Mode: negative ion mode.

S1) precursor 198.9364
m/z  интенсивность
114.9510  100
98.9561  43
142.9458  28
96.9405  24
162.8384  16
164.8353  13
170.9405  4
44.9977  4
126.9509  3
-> Likely inorganic or metal-containing ion. Confidence 0.80. It comes off at 1.4 min. CE 35.

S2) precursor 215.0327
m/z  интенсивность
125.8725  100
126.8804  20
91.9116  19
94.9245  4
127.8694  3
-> Likely inorganic or metal-containing ion. Confidence 0.80. It comes off at 1.4 min. CE 35.

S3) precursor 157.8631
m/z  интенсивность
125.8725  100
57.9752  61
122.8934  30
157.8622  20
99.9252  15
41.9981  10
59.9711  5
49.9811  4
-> Likely inorganic or metal-containing ion. Confidence 0.80. It comes off at 1.4 min. CE 35.

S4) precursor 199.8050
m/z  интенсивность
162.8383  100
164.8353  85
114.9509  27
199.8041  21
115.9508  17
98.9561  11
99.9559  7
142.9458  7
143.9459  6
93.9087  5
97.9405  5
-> Likely inorganic or metal-containing ion. Confidence 0.80. It comes off at 1.4 min. CE 35.

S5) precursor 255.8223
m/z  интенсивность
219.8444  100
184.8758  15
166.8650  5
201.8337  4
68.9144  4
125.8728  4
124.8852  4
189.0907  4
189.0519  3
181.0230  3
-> Likely inorganic or metal-containing ion. Confidence 0.80. It comes off at 1.4 min. CE 35.

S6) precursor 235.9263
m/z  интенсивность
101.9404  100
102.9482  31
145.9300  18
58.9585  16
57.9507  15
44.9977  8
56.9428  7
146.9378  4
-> Likely inorganic or metal-containing ion. Confidence 0.80. It comes off at 1.4 min. CE 35.

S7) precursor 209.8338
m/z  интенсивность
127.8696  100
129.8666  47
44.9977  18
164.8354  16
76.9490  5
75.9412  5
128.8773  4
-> Likely inorganic or metal-containing ion. Confidence 0.80. It comes off at 1.4 min. CE 35.

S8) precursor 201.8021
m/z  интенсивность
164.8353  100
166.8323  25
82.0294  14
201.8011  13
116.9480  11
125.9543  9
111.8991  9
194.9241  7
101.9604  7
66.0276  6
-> Likely inorganic or metal-containing ion. Confidence 0.80. It comes off at 1.4 min. CE 35.

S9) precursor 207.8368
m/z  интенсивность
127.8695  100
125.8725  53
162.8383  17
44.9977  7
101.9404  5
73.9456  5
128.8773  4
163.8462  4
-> Likely inorganic or metal-containing ion. Confidence 0.80. It comes off at 1.5 min. CE 35.

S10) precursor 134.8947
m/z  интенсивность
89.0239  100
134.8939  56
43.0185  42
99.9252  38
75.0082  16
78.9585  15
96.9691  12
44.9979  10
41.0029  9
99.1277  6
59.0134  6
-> Likely inorganic or metal-containing ion. This scan alone may not settle the call. Confidence 0.78. It comes off at 1.5 min. CE 35.

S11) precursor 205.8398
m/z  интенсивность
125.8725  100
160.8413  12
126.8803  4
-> Likely inorganic or metal-containing ion. Confidence 0.80. It comes off at 1.5 min. CE 35.

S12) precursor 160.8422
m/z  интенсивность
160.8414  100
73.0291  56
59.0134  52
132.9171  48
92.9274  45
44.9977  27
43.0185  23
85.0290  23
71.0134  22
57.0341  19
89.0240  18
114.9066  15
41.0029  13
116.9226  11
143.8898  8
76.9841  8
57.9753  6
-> No confident match or formula. It comes off at 1.5 min. CE 35.

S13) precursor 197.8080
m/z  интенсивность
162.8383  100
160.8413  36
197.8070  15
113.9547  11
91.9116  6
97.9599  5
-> Likely inorganic or metal-containing ion. Confidence 0.80. It comes off at 1.5 min. CE 35.

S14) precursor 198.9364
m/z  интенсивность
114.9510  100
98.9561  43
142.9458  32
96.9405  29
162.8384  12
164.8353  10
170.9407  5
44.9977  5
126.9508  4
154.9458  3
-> Likely inorganic or metal-containing ion. Confidence 0.80. It comes off at 1.5 min. CE 35.

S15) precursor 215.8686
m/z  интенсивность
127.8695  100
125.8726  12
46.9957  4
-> Likely inorganic or metal-containing ion. Confidence 0.65. It comes off at 1.5 min. CE 35.

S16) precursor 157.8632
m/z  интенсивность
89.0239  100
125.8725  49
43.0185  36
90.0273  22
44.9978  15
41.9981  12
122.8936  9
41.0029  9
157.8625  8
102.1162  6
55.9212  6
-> Likely inorganic or metal-containing ion. This scan alone may not settle the call. Confidence 0.78. It comes off at 1.5 min. CE 35.

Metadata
Organism: Homo sapiens
Instrument: Thermo Orbitrap Fusion Lumos Tribrid
Study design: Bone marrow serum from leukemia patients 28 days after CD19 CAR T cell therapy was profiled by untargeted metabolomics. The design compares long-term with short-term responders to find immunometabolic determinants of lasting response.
Material: bone marrow serum
Clinical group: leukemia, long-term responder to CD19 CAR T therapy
Method: reversed-phase negative
Time: day 28 after CAR T infusion
Treatment: CD19 CAR T cell therapy
Project: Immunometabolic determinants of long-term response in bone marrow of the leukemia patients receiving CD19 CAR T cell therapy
